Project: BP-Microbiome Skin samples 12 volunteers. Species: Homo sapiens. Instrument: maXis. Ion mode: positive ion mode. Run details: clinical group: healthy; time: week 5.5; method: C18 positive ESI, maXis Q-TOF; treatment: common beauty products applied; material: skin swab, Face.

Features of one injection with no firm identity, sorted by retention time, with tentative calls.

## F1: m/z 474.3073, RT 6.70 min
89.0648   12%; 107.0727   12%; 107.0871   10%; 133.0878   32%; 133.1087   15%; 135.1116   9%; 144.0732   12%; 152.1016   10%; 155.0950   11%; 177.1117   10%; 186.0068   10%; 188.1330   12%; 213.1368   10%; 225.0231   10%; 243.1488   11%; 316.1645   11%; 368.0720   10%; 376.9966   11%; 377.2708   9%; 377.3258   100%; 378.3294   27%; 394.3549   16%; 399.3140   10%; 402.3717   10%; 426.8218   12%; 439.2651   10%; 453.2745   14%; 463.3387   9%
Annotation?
Tentative composition C21H48NO8S+. A better scan would help confirm this.

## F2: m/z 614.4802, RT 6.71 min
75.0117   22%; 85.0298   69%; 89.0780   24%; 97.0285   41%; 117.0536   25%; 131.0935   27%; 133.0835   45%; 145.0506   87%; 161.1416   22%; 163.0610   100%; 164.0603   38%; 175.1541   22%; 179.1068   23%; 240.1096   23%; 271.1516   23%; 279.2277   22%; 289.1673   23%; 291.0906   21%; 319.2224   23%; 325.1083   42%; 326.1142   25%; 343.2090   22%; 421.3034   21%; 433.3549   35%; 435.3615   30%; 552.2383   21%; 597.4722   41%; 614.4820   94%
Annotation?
Tentative composition C31H68NO10+. A better scan would help confirm this.

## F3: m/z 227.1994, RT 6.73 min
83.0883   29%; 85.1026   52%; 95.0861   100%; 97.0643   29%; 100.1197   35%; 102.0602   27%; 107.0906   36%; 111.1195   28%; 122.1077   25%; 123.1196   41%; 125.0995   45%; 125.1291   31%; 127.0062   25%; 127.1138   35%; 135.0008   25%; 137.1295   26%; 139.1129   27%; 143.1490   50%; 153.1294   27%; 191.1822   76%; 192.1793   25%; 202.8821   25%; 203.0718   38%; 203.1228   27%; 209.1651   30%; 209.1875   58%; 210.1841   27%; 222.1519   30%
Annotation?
Losses from the precursor: H2O to 209.1875. Main product ions: 139.1129 C9H15O+, 97.0643 C6H9O+, 95.0861 C7H11+. Tentative composition C14H27O2+. Some main peaks are unassigned, so the spectrum may be mixed.

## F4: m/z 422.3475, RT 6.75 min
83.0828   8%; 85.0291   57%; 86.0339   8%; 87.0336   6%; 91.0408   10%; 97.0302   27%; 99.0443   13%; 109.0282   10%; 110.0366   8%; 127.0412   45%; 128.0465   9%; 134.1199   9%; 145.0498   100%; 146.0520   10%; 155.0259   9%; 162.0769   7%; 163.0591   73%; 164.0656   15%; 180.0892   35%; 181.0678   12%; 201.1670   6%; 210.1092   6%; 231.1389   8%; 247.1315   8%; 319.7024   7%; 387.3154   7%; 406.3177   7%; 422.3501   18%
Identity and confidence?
Ion C22H48NO6+, likely [M+NH4]+ of C22H44O6; structure open.
Candidates for C22H44O6 [M+NH4]+, with the chance of each: 2-hexadecoxy-6-(hydroxymethyl)oxane-3,4,5-triol, CCCCCCCCCCCCCCCCOC1OC(CO)C(O)C(O)C1O (47%); 2-hexadecan-2-yloxy-6-(hydroxymethyl)oxane-3,4,5-triol, CCCCCCCCCCCCCCC(C)OC1OC(CO)C(O)C(O)C1O (5%); 2-hexadecoxy-2-(hydroxymethyl)oxane-3,4,5-triol, CCCCCCCCCCCCCCCCOC1(CO)OCC(O)C(O)C1O (3%); 2-(2-hexyldecoxy)-6-(hydroxymethyl)oxane-3,4,5-triol, CCCCCCCCC(CCCCCC)COC1OC(CO)C(O)C(O)C1O (3%); not listed (42%)

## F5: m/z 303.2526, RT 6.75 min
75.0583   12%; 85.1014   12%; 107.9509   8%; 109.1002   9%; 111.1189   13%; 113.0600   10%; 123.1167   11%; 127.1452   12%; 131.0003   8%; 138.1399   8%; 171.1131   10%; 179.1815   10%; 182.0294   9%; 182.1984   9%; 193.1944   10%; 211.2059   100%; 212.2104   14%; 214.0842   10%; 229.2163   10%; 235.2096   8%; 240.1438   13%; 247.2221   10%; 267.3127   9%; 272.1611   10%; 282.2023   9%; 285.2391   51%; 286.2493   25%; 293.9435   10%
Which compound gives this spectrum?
Tentatively the lipid MG 14:0 (C17H34O4, [M+H]+).

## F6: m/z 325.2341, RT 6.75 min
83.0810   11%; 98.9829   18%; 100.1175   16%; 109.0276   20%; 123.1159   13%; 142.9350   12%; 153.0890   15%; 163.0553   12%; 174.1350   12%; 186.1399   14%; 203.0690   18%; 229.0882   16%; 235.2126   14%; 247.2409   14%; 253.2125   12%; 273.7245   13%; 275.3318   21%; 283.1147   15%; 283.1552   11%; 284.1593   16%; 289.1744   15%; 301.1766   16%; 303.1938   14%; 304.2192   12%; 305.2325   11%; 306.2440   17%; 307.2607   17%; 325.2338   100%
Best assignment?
The ion is C17H34NaO4+. This ion alone may not settle the call. Some main peaks are unassigned, so the spectrum may be mixed.

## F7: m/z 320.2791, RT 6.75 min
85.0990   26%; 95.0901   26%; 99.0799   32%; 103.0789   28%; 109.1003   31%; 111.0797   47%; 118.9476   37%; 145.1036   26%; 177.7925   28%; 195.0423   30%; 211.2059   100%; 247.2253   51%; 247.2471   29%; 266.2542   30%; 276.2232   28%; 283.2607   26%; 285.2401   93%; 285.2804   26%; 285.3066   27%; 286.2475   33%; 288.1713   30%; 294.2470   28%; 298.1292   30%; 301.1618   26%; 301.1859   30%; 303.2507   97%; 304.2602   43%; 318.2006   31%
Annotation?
Losses from the precursor: NH3 to 303.2507, H2O + NH3 to 285.2401. Fragment formulas: 303.2507 C17H35O4+, 285.2401 C17H33O3+, 247.2253 C14H31O3+, 211.2059 C14H27O+, 111.0797 C7H11O+, 99.0799 C6H11O+. Tentative composition C17H38NO4+. Some main peaks are unassigned, so the spectrum may be mixed.

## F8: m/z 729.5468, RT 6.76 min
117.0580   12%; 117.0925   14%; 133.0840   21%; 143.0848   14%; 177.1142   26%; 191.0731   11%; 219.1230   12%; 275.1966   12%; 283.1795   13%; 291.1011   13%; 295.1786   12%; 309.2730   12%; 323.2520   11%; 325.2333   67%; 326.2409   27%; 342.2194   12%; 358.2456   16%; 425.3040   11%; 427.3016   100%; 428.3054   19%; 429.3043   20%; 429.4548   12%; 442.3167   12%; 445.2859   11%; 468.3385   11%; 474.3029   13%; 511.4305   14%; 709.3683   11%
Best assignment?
Tentative composition C36H77N2O12+. This ion alone may not settle the call.

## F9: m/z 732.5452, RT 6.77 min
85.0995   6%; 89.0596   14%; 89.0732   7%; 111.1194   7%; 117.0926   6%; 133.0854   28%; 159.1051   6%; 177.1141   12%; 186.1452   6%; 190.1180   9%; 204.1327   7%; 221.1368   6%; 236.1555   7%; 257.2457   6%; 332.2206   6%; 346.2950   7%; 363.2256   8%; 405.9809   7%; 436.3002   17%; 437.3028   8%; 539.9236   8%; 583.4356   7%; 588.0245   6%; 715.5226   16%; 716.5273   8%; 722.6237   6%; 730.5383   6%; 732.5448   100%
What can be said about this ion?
Tentative composition C36H78NO13+.

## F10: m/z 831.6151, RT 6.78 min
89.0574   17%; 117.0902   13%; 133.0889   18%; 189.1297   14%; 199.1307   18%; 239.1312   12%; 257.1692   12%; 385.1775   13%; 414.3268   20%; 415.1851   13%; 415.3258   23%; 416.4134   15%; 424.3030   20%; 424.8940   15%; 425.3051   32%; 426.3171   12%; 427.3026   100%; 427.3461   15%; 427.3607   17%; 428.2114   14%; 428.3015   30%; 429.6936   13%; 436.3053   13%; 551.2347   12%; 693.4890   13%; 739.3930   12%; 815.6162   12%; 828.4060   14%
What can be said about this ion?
Tentative composition C44H88NaO12+. This ion alone may not settle the call.

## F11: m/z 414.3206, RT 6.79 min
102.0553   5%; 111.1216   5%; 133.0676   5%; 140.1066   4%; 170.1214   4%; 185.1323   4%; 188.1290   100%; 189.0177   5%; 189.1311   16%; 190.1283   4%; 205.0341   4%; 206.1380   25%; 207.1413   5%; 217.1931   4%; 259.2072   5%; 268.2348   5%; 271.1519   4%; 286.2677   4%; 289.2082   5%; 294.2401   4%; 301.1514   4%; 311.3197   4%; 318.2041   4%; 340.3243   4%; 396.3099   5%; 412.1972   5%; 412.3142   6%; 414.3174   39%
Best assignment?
Formula candidates: C23H44NO5+ 0.83. If right, neutral C23H43NO5, [M+H]+. If C23H44NO5+: fragments: 396.3099 C23H42NO4+, 271.1519 C14H23O5+, 206.1380 C9H20NO4+, 188.1290 C9H18NO3+, 102.0553 C4H8NO2+. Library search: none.

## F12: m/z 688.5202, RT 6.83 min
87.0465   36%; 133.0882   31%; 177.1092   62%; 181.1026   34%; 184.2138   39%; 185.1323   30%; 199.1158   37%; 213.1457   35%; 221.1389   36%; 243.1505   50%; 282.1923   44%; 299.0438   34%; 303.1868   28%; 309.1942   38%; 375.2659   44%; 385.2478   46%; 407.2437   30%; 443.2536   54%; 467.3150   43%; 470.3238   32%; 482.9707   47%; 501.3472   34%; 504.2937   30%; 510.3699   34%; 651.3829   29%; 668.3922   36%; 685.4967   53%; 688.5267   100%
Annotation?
The ion is C34H74NO12+. A better scan would help confirm this. Some main peaks are unassigned, so the spectrum may be mixed.

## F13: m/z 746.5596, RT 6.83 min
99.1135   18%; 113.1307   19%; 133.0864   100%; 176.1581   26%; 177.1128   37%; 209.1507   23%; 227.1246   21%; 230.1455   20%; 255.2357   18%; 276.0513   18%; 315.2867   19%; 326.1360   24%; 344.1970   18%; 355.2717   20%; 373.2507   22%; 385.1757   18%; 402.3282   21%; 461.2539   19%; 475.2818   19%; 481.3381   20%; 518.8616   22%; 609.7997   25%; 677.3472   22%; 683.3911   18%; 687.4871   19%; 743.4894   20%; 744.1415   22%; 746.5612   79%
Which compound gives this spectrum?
Losses from the precursor: C3H9N to 687.4871. Tentative composition C37H80NO13+. A better scan would help confirm this.

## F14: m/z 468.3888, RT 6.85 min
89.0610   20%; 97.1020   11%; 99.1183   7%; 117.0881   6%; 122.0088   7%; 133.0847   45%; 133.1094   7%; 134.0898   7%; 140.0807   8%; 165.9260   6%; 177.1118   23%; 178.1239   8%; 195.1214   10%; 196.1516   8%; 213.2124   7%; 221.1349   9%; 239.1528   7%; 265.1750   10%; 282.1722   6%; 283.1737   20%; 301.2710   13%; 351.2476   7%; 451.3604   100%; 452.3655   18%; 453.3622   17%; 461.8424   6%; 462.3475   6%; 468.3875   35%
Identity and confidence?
Losses from the precursor: NH3 to 451.3604. [M+NH4]+ of C24H50O7; a weak lead is Hexaethylene glycol monododecyl ether, CCCCCCCCCCCCOCCOCCOCCOCCOCCOCCO or something close to it.
Candidates for C24H50O7 [M+NH4]+, with the chance of each: Hexaethylene glycol monododecyl ether, CCCCCCCCCCCCOCCOCCOCCOCCOCCOCCO (65%); not listed (35%)

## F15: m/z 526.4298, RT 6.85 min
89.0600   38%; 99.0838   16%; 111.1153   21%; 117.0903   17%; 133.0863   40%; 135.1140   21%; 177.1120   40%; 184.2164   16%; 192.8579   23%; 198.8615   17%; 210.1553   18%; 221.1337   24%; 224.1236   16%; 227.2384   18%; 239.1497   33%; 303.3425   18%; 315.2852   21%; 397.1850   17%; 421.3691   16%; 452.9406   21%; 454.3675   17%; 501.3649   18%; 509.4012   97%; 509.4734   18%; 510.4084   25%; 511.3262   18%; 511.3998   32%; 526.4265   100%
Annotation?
Losses from the precursor: NH3 to 509.4012. Tentative composition C27H60NO8+. A better scan would help confirm this.

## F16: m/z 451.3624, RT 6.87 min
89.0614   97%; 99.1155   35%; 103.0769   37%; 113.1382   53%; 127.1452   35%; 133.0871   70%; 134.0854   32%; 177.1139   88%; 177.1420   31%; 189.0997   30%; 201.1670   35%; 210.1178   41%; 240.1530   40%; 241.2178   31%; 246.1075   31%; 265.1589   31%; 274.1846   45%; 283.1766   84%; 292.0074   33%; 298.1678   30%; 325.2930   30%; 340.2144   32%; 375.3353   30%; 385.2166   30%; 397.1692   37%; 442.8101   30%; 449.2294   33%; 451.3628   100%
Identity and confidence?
Tentative composition C24H51O7+. A better scan would help confirm this. Some main peaks are unassigned, so the spectrum may be mixed.

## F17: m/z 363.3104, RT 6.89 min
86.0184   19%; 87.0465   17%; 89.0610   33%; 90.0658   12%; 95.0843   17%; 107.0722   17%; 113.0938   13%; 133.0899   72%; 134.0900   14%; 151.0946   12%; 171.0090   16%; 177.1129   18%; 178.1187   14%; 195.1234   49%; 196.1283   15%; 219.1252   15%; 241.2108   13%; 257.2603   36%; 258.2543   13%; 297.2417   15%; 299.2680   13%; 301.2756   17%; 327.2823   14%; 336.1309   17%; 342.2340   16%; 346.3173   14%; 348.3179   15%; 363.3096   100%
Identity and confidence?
Tentative composition C20H43O5+. Some main peaks are unassigned, so the spectrum may be mixed.

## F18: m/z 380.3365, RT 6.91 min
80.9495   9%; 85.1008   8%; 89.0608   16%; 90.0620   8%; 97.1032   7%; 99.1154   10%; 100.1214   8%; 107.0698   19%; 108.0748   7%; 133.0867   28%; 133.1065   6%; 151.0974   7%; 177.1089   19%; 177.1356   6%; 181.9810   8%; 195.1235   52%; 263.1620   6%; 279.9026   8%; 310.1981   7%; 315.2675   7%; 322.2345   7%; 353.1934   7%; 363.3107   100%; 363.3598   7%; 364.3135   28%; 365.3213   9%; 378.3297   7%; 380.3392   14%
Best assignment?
Losses from the precursor: NH3 to 363.3107. [M+NH4]+ of C20H42O5; a weak lead is 3,6,9,12-Tetraoxatetracosan-1-ol, CCCCCCCCCCCCOCCOCCOCCOCCO or something close to it.
Candidates for C20H42O5 [M+NH4]+, with the chance of each: 3,6,9,12-Tetraoxatetracosan-1-ol, CCCCCCCCCCCCOCCOCCOCCOCCO (54%); not listed (46%)

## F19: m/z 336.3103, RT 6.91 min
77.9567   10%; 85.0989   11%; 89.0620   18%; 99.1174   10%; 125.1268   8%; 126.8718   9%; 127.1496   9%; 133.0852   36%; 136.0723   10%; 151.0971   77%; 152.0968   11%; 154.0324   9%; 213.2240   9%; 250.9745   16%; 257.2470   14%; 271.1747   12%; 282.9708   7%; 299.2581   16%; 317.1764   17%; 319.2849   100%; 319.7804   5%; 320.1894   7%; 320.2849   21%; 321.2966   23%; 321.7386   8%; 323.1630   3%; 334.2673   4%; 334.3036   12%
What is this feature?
Losses from the precursor: NH3 to 319.2849. Peaks explained: 319.2849 C18H39O4+, 151.0971 C6H15O4+. [M+NH4]+ of C18H38O4; a weak lead is Triethylene Glycol Monododecyl Ether, CCCCCCCCCCCCOCCOCCOCCO or something close to it.
Candidates for C18H38O4 [M+NH4]+, with the chance of each: Triethylene Glycol Monododecyl Ether, CCCCCCCCCCCCOCCOCCOCCO (54%); not listed (46%)
